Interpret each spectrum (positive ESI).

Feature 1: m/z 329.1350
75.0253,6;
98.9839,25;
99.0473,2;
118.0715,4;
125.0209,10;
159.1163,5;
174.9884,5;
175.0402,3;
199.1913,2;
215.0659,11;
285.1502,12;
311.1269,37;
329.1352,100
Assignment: Ion formula C17H22NaO5+; adduct and structure open. This ion alone may not settle the call. RT 7.8 min.

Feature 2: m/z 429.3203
43.0180,33 = C2H3O+;
55.0550,62 = C4H7+;
57.0325,9 = C3H5O+;
57.0706,43 = C4H9+;
67.0555,26;
69.0333,69 = C4H5O+;
69.0698,27 = C5H9+;
71.0475,51;
83.0484,67 = C5H7O+;
85.0288,43 = C4H5O2+;
95.0842,15;
99.0427,18;
101.0596,28 = C5H9O2+;
109.1004,31 = C8H13+;
111.0441,100 = C6H7O2+;
111.1170,26 = C8H15+;
128.0696,43;
129.0545,62 = C6H9O3+;
131.0711,22 = C6H11O3+;
135.1170,29 = C10H15+;
147.0637,75;
149.1309,59;
151.1509,11;
163.0356,28;
163.1459,41;
183.1106,24;
201.1270,22 = C14H17O+;
205.1943,12 = C15H25+;
242.0251,10;
247.2384,14;
268.2121,12;
310.2240,20;
345.2066,19;
357.1829,26;
411.3145,37;
429.3183,59 = precursor
Assignment: Tentative composition C24H45O6+. Confidence 0.80. RT 7.9 min.

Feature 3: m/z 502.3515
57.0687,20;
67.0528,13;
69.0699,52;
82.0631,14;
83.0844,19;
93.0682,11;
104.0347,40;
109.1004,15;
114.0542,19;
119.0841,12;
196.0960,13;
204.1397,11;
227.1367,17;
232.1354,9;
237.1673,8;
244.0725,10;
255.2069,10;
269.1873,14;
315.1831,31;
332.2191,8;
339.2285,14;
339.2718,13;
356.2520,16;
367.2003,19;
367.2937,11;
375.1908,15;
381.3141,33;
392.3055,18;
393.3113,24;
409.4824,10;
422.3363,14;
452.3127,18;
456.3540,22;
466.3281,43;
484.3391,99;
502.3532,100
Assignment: Tentative composition C30H48NO5+. This scan alone may not settle the call. RT 7.9 min.

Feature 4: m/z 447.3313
43.0160,8;
55.0547,5 = C4H7+;
57.0337,10 = C3H5O+;
61.0278,13 = C2H5O2+;
67.0533,6 = C5H7+;
69.0339,52 = C4H5O+;
69.0686,4;
71.0849,8 = C5H11+;
81.0327,18 = C5H5O+;
83.0488,24 = C5H7O+;
83.0855,11 = C6H11+;
85.0286,14 = C4H5O2+;
87.0452,10;
87.0776,4;
93.0695,12 = C7H9+;
95.0843,5;
99.0436,27 = C5H7O2+;
99.0798,6 = C6H11O+;
101.0615,4;
103.0393,11 = C4H7O3+;
111.0441,33 = C6H7O2+;
115.1087,4;
121.1014,13 = C9H13+;
129.0544,100 = C6H9O3+;
135.1158,11 = C10H15+;
137.1340,4;
147.0650,22 = C6H11O4+;
149.1310,7;
165.0763,28 = C6H13O5+;
165.1632,9 = C12H21+;
167.1448,5;
186.2233,8;
247.2397,12;
265.2531,11 = C18H33O+;
348.1033,4;
411.3096,24 = C24H43O5+
Assignment: Likely formula C24H46O7 ([M+H]+, ion C24H47O7+). Class: Fatty Acyls. Confidence 0.96. RT 7.9 min.

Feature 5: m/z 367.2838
43.0179,7 = C2H3O+;
43.0542,6 = C3H7+;
55.0526,9;
57.0703,18 = C4H9+;
59.0481,3;
67.0530,83;
69.0340,30 = C4H5O+;
69.0687,9;
81.0701,93 = C6H9+;
83.0486,15 = C5H7O+;
83.0844,34;
85.0638,12 = C5H9O+;
87.0433,5 = C4H7O2+;
91.0542,9 = C7H7+;
93.0692,11 = C7H9+;
95.0845,100 = C7H11+;
97.0637,9;
99.0812,3;
107.0850,46 = C8H11+;
109.0993,46;
111.0775,14;
119.0839,12;
121.1013,22 = C9H13+;
123.1156,27;
133.1014,27 = C10H13+;
135.1141,22;
137.1342,19;
147.1160,36 = C11H15+;
149.0608,5;
149.1318,24 = C11H17+;
155.1456,6;
161.1345,19;
163.1503,18;
245.2272,34;
263.2358,16 = C18H31O+;
311.1391,7
Assignment: Likely formula C22H38O4 ([M+H]+, ion C22H39O4+). Class: Fatty Acyls. Confidence 0.79. RT 8.0 min.

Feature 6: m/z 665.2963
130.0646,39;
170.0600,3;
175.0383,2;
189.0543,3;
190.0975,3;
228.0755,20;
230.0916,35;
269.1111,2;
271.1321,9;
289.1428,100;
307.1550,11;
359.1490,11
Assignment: By mass alone: 130.0646 C9H8N+. Formula: undetermined. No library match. RT 8.0 min.

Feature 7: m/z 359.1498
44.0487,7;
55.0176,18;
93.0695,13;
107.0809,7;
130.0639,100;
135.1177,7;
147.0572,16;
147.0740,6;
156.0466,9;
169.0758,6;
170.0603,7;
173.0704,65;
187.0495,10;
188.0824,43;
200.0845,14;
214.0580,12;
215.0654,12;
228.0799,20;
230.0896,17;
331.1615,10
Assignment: Likely formula C21H18N4O2 ([M+H]+, ion C21H19N4O2+). RT 8.0 min.

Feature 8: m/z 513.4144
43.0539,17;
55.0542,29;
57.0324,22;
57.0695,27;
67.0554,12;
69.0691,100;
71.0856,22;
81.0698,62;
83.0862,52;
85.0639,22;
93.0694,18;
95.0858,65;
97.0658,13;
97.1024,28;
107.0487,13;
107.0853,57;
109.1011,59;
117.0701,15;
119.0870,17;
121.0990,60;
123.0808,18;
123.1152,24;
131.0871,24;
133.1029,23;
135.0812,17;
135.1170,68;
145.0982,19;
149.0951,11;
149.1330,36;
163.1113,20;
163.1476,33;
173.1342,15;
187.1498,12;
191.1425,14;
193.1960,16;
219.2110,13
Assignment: By mass alone: 163.1476 C12H19+, 163.1113 C11H15O+, 135.1170 C10H15+, 123.0808 C8H11O+, 117.0701 C9H9+, 109.1011 C8H13+, 107.0853 C8H11+, 107.0487 C7H7O+, 95.0858 C7H11+, 93.0694 C7H9+, 81.0698 C6H9+, 71.0856 C5H11+, 57.0695 C4H9+, 55.0542 C4H7+, 43.0539 C3H7+. Formula: undetermined. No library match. RT 8.0 min.

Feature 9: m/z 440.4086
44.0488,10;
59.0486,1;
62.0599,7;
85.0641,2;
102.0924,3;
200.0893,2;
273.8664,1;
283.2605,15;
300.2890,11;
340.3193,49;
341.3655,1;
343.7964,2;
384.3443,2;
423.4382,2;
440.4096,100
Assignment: Likely formula C27H53NO3 ([M+H]+, ion C27H54NO3+). RT 8.1 min.

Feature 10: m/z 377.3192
41.0373,6;
57.0689,18 = C4H9+;
69.0691,100 = C5H9+;
81.0698,8 = C6H9+;
83.0855,36 = C6H11+;
95.0841,10;
109.1003,5 = C8H13+;
125.1330,13 = C9H17+;
139.1095,4;
149.1350,6;
156.9286,5;
157.1015,22 = C12H13+;
171.1162,18 = C13H15+;
175.1499,3;
183.1154,5;
196.8681,4;
197.1319,14 = C15H17+;
209.1361,15;
211.1502,4;
213.1589,9;
223.1493,10;
251.1752,16;
252.1836,15;
253.1956,9 = C19H25+;
297.2503,4;
307.2383,10;
335.2688,4;
377.3219,22 = precursor
Assignment: Likely formula C28H44O2 ([M+H-2H2O]+, ion C28H41+). Class: Steroids and steroid derivatives. Confidence 0.80. RT 8.1 min.
Chance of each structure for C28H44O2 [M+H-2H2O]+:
- 0.10 5,6-Epoxyergosterol, CC(C)C(C)C=CC(C)C1CCC2C3=CC4OC45CC(O)CCC5(C)C3CCC21C
- 0.04 CC(C)C(C)C=CC(C)C1CCC2C3=CCC4(O)CC(O)CCC4(C)C3=CCC21C (in silico)
- 0.04 CC(C)C(C)C=CC(C)C1CCC2C3=CC(O)C4=CC(O)CCC4(C)C3CCC21C (in silico)
- 0.82 none of these

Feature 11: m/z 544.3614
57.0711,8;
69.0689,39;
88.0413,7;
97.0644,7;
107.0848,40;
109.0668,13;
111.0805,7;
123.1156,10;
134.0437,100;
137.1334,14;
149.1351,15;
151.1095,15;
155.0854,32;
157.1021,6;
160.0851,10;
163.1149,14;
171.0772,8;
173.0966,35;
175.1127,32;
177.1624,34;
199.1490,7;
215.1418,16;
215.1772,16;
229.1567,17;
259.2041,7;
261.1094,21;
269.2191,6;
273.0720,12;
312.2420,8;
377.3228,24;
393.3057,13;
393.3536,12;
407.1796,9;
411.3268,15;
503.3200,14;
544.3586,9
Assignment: By mass alone: 155.0854 C12H11+, 111.0805 C7H11O+, 97.0644 C6H9O+. Formula: undetermined. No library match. RT 8.1 min.

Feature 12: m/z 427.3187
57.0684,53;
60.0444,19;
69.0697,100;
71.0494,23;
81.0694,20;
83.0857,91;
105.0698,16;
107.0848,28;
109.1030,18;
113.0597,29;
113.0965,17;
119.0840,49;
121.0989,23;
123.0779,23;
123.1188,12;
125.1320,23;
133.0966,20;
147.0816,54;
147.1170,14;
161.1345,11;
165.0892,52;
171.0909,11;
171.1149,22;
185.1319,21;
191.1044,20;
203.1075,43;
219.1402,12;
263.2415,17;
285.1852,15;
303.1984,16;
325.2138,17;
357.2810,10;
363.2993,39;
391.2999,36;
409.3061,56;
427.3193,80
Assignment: Tentative composition C28H43O3+. This scan alone may not settle the call. RT 8.1 min.

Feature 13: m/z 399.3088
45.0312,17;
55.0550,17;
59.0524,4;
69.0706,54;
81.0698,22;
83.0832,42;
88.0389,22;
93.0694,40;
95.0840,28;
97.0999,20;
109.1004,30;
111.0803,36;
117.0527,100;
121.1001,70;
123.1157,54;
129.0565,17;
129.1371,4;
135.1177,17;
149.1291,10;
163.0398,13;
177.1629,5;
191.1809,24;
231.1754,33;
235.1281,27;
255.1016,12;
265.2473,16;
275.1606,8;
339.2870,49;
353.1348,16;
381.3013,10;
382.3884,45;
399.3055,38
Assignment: Neutral losses: C2H4O2 to 339.2870. By mass alone: 111.0803 C7H11O+, 93.0694 C7H9+, 88.0389 C3H6NO2+, 81.0698 C6H9+. Formula: undetermined. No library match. RT 8.1 min.

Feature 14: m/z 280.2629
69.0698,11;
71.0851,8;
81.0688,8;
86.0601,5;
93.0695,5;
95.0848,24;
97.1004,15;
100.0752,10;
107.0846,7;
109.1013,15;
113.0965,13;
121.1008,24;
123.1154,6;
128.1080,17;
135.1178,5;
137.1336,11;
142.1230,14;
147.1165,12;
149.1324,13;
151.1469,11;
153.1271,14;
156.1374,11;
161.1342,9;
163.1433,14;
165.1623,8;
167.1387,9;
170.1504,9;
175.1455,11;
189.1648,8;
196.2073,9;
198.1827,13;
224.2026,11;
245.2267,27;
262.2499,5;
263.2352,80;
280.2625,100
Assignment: Tentative composition C18H34NO+. RT 8.3 min.

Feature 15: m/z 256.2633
41.0378,3 = C3H5+;
43.0541,14 = C3H7+;
44.0124,2 = CH2NO+;
55.0538,1 = C4H7+;
57.0690,24 = C4H9+;
58.0648,1;
67.0526,1;
69.0691,4 = C5H9+;
71.0482,3 = C4H7O+;
71.0853,6 = C5H11+;
72.0439,1;
72.0800,1;
74.0597,7 = C3H8NO+;
79.0536,1;
81.0698,1 = C6H9+;
83.0486,1;
83.0848,4 = C6H11+;
85.1011,1 = C6H13+;
88.0756,27 = C4H10NO+;
93.0694,1;
95.0856,1 = C7H11+;
97.0633,1;
97.1010,1 = C7H13+;
100.0751,1 = C5H10NO+;
102.0909,16 = C5H12NO+;
109.1003,1 = C8H13+;
111.1167,1;
114.0911,1;
116.1070,7 = C6H14NO+;
130.1221,2 = C7H16NO+;
144.1375,2 = C8H18NO+;
149.1309,1;
158.1561,1;
172.1680,1;
200.2000,1;
256.2630,100 = precursor
Assignment: Likely Palmitamide, CCCCCCCCCCCCCCCC(N)=O or a close isomer (C16H33NO, [M+H]+). Class: Fatty Acyls. Confidence 0.86. RT 8.3 min.
Chance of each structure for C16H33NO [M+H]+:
- 0.86 Palmitamide, CCCCCCCCCCCCCCCC(N)=O
- 0.14 none of these

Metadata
Sample origin: Penicillium atrosanguineum
Instrument: 6545 Q-TOF LC/MS
Preparation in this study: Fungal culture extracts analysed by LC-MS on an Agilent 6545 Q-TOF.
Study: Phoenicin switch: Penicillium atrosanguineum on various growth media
